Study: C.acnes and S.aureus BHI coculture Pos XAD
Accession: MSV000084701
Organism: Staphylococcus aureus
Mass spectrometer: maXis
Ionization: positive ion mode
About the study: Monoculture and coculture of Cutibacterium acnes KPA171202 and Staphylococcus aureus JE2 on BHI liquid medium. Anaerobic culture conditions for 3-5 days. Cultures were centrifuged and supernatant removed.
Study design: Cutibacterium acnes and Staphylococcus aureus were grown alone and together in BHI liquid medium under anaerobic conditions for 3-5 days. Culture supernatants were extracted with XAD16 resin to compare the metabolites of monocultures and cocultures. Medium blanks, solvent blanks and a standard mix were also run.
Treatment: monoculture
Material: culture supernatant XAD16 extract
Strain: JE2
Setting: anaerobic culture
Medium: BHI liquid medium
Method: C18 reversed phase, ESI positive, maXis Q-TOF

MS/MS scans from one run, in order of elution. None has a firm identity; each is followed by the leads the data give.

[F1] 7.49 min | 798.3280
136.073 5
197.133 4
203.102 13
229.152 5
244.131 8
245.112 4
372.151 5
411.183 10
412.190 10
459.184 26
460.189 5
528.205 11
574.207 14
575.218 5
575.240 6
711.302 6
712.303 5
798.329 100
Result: C35H49N7NaO13+; most likely C35H49N7O13 as [M+Na]+. No structure assigned. Class: Polypeptides. Another ion of the same compound would help confirm this.

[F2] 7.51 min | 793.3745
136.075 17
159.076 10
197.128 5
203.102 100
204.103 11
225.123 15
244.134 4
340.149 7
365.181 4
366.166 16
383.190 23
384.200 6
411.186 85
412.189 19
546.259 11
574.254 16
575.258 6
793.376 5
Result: C35H53N8O13+; most likely C35H49N7O13 as [M+NH4]+. No structure assigned.

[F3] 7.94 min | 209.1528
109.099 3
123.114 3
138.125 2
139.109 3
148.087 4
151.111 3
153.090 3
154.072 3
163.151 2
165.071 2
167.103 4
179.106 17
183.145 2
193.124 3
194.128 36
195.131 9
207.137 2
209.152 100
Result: Composition C13H21O2+; not identified further. This scan alone may not settle the call.

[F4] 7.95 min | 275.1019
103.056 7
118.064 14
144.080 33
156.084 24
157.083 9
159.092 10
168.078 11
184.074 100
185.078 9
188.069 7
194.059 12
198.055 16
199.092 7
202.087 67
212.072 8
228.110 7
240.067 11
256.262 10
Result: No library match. No confident formula. Fragments with one fitting formula: 144.080 C10H10N+, 118.064 C8H8N+.

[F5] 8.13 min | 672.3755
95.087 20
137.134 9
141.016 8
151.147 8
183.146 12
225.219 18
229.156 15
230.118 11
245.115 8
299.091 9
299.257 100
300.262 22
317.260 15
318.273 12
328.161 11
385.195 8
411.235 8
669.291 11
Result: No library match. No confident formula. Fragments with one fitting formula: 151.147 C11H19+.

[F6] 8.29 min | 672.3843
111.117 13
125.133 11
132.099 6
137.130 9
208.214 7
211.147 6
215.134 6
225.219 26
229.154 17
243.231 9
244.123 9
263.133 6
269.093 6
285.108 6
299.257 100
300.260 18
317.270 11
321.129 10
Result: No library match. No confident formula. Fragments with one fitting formula: 125.133 C9H17+, 111.117 C8H15+.

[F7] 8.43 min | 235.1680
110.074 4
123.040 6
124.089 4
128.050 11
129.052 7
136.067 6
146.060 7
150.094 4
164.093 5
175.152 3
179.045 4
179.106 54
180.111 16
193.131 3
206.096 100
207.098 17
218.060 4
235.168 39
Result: Ion formula probably C15H23O2+.

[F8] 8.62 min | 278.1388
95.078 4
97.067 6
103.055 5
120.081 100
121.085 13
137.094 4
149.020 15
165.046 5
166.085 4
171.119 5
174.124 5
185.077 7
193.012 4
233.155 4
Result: C15H20NO4+; most likely C15H19NO4 as [M+H]+. No structure assigned. Class: Carboxylic acids and derivatives. This scan alone may not settle the call.

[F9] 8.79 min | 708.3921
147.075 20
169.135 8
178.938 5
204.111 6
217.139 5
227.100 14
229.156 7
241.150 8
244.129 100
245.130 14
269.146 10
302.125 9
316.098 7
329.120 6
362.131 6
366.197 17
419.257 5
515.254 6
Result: Ion formula probably C38H54N5O8+. This scan alone may not settle the call.

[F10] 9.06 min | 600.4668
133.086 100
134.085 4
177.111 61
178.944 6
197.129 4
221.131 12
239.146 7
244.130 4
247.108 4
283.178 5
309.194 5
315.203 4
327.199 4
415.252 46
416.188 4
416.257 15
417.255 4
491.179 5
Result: Tentatively Polidocanol, CCCCCCCCCCCCOCCOCCOCCOCCOCCOCCOCCOCCOCCO or a related isomer (C30H62O10, [M+NH4]+).
Ranked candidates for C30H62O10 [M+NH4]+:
Polidocanol, CCCCCCCCCCCCOCCOCCOCCOCCOCCOCCOCCOCCOCCO (0.66)
none of these (0.34)

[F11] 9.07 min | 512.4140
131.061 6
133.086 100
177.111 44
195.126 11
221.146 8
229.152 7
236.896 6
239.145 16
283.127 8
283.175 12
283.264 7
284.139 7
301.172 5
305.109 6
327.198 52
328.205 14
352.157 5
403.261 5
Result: Ion formula probably C26H58NO8+. This scan alone may not settle the call.
Ranked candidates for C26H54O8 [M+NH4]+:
Dodecylheptaglycol, CCCCCCCCCCCCOCCOCCOCCOCCOCCOCCOCCO (0.28)
none of these (0.72)

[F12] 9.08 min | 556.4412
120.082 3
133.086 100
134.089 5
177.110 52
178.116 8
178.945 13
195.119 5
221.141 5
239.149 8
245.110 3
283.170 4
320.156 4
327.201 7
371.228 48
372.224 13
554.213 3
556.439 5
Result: Tentatively Octaethylene glycol monododecyl ether, CCCCCCCCCCCCOCCOCCOCCOCCOCCOCCOCCOCCO or a related isomer (C28H58O9, [M+NH4]+). Class: Organooxygen compounds.
Ranked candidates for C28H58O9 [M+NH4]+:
Octaethylene glycol monododecyl ether, CCCCCCCCCCCCOCCOCCOCCOCCOCCOCCOCCOCCO (0.65)
none of these (0.35)

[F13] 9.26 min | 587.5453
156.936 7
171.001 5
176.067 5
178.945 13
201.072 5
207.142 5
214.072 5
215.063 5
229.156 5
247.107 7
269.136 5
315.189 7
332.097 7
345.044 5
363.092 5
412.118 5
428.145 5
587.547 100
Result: Composition C36H72N2NaO2+; not identified further. Another ion of the same compound would help confirm this.

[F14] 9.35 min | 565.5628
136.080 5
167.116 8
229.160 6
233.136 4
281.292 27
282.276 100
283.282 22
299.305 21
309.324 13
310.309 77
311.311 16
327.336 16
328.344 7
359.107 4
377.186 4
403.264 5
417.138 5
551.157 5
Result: Composition C36H73N2O2+; not identified further. This scan alone may not settle the call. Some main peaks are unassigned, so the spectrum may be mixed.

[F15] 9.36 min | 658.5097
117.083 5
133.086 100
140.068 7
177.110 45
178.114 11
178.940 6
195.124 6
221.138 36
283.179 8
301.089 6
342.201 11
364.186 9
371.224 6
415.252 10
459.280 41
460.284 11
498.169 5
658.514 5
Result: Ion formula probably C33H72NO11+. This scan alone may not settle the call.
Ranked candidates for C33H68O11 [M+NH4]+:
C13-Alcohol-10-ethoxylate, CCCCCCCCCCCCCOCCOCCOCCOCCOCCOCCOCCOCCOCCOCCO (0.19)
none of these (0.81)
